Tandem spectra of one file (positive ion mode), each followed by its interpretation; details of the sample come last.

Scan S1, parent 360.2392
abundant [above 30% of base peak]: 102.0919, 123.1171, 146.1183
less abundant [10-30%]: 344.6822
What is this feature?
C18H34NO6+; most likely C18H33NO6 as [M+H]+. No structure assigned. This scan alone may not settle the call. Eluted at 222 s. Energy setting: 30.

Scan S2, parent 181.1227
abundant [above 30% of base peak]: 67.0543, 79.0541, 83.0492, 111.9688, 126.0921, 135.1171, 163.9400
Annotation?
Peaks explained: 135.1171 C10H15+, 67.0543 C5H7+. Tentative composition C11H17O2+. Eluted at 277 s. Energy setting: 30.
Chance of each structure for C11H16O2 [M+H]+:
- ethyl 1-prop-2-enylcyclopent-2-ene-1-carboxylate, C=CCC1(C(=O)OCC)C=CCC1: 19%
- tricyclo[5.2.1.02,6]decane-4-carboxylic acid, O=C(O)C1CC2C3CCC(C3)C2C1: 4%
- not listed: 77%

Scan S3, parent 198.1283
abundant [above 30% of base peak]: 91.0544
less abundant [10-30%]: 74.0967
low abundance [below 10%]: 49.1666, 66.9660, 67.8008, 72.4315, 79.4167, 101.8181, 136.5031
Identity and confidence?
The ion is C14H16N+. Eluted at 249 s. Energy setting: 30.

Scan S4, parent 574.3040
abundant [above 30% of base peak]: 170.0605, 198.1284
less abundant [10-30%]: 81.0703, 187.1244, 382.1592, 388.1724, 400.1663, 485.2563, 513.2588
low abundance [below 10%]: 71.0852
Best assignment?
Tentative composition C32H40N5O5+. Another ion of the same compound would help confirm this. Eluted at 271 s. Energy setting: 30.

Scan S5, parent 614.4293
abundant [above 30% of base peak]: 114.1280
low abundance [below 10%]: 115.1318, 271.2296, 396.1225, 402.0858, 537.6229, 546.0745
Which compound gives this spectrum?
Tentative formulas, best first: C33H60NO9+, score 0.10. Low-mass fragments fit 114.1280 C7H16N+. Eluted at 282 s. Energy setting: 30.

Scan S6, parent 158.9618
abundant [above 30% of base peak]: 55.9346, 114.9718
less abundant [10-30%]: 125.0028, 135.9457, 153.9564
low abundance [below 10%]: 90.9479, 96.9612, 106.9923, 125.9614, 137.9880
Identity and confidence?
Reads as inorganic or metal-containing ion. Eluted at 188 s. Energy setting: 30.

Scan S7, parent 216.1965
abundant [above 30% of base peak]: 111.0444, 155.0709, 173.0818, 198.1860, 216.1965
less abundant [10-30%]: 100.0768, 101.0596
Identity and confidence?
Fragment formulas: 198.1860 C12H24NO+, 101.0596 C5H9O2+, 100.0768 C5H10NO+. Tentative composition C12H26NO2+. Eluted at 263 s. Energy setting: 30.

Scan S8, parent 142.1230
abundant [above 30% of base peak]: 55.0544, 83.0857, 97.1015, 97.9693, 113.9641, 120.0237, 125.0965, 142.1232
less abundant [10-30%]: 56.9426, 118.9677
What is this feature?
Assigned ions: 125.0965 C8H13O+, 97.1015 C7H13+, 83.0857 C6H11+, 55.0544 C4H7+. The ion is C8H16NO+. Possibly formed in the source. The spectrum may be mixed. Eluted at 233 s. Energy setting: 30.

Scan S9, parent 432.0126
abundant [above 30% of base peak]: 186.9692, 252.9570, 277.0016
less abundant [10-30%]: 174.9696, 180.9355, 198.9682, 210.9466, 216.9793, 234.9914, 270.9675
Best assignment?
No annotation. Eluted at 50 s. Energy setting: 30.

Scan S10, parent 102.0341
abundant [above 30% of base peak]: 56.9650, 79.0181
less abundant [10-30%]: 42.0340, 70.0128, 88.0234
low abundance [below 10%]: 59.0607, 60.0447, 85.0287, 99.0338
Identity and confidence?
Not annotated. The spectrum may be mixed. Eluted at 153 s. Energy setting: 30.

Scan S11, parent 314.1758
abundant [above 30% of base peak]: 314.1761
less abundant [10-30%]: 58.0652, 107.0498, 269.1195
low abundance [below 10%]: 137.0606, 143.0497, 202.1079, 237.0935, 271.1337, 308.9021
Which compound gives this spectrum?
The ion is C19H24NO3+. Likely class: Isoquinolines and derivatives. Eluted at 231 s. Energy setting: 30.

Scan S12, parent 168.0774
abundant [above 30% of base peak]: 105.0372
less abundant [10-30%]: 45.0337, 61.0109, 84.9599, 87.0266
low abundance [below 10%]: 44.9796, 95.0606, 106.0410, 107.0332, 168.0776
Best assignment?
Tentatively 2-[2-(2-hydroxyethylsulfanyl)ethoxy]ethanol, OCCOCCSCCO (C6H14O3S, [M+H]+). What was isolated is the M+1 isotope of that ion. Eluted at 46 s. Energy setting: 30.

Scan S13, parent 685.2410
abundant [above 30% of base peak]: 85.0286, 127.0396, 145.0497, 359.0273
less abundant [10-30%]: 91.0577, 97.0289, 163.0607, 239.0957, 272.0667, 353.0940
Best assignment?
Assigned ions: 145.0497 C6H9O4+, 127.0396 C6H7O3+, 85.0286 C4H5O2+. Tentative composition C24H45O22+. Eluted at 48 s. Energy setting: 30.

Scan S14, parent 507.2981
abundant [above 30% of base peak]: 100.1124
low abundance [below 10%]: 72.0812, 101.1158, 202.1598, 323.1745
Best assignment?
Tentative formulas, best first: C29H39N4O4+, score 0.35. Low-mass fragments fit 100.1124 C6H14N+, 72.0812 C4H10N+. Eluted at 256 s. Energy setting: 30.

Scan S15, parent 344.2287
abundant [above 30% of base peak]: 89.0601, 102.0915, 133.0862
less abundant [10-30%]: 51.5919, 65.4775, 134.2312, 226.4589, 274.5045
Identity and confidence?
Fragments: 133.0862 C6H13O3+, 89.0601 C4H9O2+. The ion is C14H34NO8+. Likely class: Organooxygen compounds. Eluted at 204 s. Energy setting: 30.

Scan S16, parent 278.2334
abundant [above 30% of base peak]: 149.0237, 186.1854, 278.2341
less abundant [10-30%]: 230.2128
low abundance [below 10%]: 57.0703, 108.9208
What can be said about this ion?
Fragments: 230.2128 C13H28NO2+, 186.1854 C11H24NO+, 57.0703 C4H9+. Tentative composition C14H32NO4+. Eluted at 263 s. Energy setting: 30.

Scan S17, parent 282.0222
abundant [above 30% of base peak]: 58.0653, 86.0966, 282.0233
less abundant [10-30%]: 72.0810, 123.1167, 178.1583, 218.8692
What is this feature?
Fragments: 86.0966 C5H12N+, 72.0810 C4H10N+, 58.0653 C3H8N+. Tentatively Prochloraz BTS40348, CCCNCCOc1c(Cl)cc(Cl)cc1Cl (C11H14Cl3NO, [M+H]+). Eluted at 273 s. Energy setting: 30.
Chance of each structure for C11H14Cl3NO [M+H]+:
- Prochloraz BTS40348, CCCNCCOc1c(Cl)cc(Cl)cc1Cl: 57%
- not listed: 43%

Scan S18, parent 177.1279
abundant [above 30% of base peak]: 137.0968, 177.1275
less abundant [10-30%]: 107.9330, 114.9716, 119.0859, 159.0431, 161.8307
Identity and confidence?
Fragments: 137.0968 C9H13O+, 119.0859 C9H11+. Tentative composition C12H17O+. The spectrum may be mixed. Eluted at 272 s. Energy setting: 30.

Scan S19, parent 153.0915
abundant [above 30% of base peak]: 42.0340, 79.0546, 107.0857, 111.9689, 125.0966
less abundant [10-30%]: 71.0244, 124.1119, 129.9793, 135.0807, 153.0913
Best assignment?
Main product ions: 135.0807 C9H11O+, 125.0966 C8H13O+, 107.0857 C8H11+, 79.0546 C6H7+. Tentative composition C9H13O2+. Possibly formed in the source. The spectrum may be mixed. Eluted at 234 s. Energy setting: 30.

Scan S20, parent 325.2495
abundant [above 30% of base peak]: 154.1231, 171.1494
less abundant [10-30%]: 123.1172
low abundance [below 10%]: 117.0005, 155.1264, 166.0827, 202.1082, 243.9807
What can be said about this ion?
Peaks explained: 171.1494 C9H19N2O+, 154.1231 C9H16NO+. C18H33N2O3+; most likely C18H32N2O3 as [M+H]+. No structure assigned. Eluted at 268 s. Energy setting: 30.

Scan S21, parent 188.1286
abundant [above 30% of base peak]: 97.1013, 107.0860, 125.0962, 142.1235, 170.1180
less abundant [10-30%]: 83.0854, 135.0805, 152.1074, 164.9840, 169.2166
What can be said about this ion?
Peaks explained: 170.1180 C9H16NO2+, 152.1074 C9H14NO+, 142.1235 C8H16NO+, 125.0962 C8H13O+, 107.0860 C8H11+, 97.1013 C7H13+. Tentatively 9-amino-9-oxononanoic acid, NC(=O)CCCCCCCC(=O)O (C9H17NO3, [M+H]+). Likely class: Fatty Acyls. Eluted at 232 s. Energy setting: 30.
Chance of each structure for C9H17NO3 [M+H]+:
- 9-amino-9-oxononanoic acid, NC(=O)CCCCCCCC(=O)O: 50%
- 8-amino-7-oxononanoic acid, CC(N)C(=O)CCCCCC(=O)O: 7%
- 8-amino-2-methyl-8-oxooctanoic acid, CC(CCCCCC(N)=O)C(=O)O: 5%
- not listed: 38%

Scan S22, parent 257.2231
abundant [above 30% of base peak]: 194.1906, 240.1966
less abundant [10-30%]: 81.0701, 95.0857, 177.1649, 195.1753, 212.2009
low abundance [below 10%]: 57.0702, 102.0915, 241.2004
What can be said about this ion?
The ion is C14H29N2O2+. This scan alone may not settle the call. Eluted at 285 s. Energy setting: 30.

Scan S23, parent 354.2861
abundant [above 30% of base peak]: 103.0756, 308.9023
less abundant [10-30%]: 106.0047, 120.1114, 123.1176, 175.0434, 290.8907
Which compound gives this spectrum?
Low-mass fragments fit 123.1176 C9H15+, 103.0756 C5H11O2+. The spectrum may be mixed. Eluted at 246 s. Energy setting: 30.

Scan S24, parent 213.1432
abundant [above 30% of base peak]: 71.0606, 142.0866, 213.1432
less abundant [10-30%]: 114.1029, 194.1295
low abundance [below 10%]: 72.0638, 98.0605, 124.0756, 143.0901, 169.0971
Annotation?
The ion is C10H18N3O2+. What was isolated is the M+1 isotope of that ion. Eluted at 49 s. Energy setting: 30.

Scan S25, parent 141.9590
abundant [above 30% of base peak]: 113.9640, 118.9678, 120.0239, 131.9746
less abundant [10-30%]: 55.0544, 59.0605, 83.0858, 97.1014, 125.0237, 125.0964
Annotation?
Reads as inorganic or metal-containing ion. Eluted at 235 s. Energy setting: 30.

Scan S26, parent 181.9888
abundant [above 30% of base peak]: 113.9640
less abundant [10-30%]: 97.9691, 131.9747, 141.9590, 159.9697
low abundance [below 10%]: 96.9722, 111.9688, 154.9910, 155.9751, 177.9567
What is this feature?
Reads as inorganic or metal-containing ion. Eluted at 4 s. Energy setting: 30.

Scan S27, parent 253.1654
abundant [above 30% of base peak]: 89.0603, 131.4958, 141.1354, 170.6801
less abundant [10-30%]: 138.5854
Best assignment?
The ion is C11H25O6+. This scan alone may not settle the call. Much of the strong signal is not assigned to this ion. Eluted at 182 s. Energy setting: 30.

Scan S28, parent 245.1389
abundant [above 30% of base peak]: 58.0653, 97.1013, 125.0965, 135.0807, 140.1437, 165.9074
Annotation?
Fragment formulas: 125.0965 C8H13O+, 97.1013 C7H13+. Tentative composition C12H21O5+. Eluted at 253 s. Energy setting: 30.

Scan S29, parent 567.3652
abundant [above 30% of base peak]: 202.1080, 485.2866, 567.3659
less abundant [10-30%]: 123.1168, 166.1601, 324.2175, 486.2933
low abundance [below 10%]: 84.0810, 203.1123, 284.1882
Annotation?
Peaks explained: 485.2866 C24H41N2O8+, 202.1080 C9H16NO4+, 123.1168 C9H15+. C30H51N2O8+; most likely C30H50N2O8 as [M+H]+. No structure assigned. Eluted at 225 s. Energy setting: 30.

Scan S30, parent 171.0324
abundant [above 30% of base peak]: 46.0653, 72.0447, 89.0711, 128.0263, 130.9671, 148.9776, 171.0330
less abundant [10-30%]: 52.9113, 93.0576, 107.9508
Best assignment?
Tentatively 4-Chlorophenylurea, NC(=O)Nc1ccc(Cl)cc1 (C7H7ClN2O, [M+H]+). The spectrum may be mixed. Eluted at 270 s. Energy setting: 30.

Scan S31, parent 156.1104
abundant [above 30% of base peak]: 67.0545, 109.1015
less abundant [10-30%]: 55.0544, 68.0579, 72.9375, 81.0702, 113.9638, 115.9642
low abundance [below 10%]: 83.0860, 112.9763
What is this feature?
C9H15O2+; most likely C9H14O2 as [M+H]+. No structure assigned. What was isolated is the M+1 isotope of that ion. Eluted at 246 s. Energy setting: 30.

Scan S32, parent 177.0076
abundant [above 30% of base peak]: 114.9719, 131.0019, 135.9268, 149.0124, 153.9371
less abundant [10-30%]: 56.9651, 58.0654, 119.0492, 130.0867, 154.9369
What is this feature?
Reads as iron adduct ion (FeC2H9N4O2+). The spectrum may be mixed. Eluted at 50 s. Energy setting: 30.

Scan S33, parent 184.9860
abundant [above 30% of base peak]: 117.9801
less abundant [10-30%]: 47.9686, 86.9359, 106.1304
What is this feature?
Reads as inorganic or metal-containing ion. The spectrum may be mixed. Eluted at 241 s. Energy setting: 30.

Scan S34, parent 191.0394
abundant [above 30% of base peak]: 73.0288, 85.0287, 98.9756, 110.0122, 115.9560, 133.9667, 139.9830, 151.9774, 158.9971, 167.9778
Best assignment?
Reads as multiply charged ion. Another ion of the same compound would help confirm this. Eluted at 49 s. Energy setting: 30.

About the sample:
Species: Chryseobacterium timonianum
MS platform: Thermo Orbitrap Exploris 120
Study design: Psychrophilic and thermophilic bacterial isolates from raw cow milk were re-inoculated into sterilized milk to profile their metabolites. The study asks how the two groups differ in metabolic signatures relevant to milk spoilage and safety. Each isolate has one run per ion mode.
Run details: treatment: psychrophilic isolate inoculated, 6.5 C for 10 days; strain: isolate C5; method: positive ion mode; material: sterilized milk culture; group: psychrophile
Dataset: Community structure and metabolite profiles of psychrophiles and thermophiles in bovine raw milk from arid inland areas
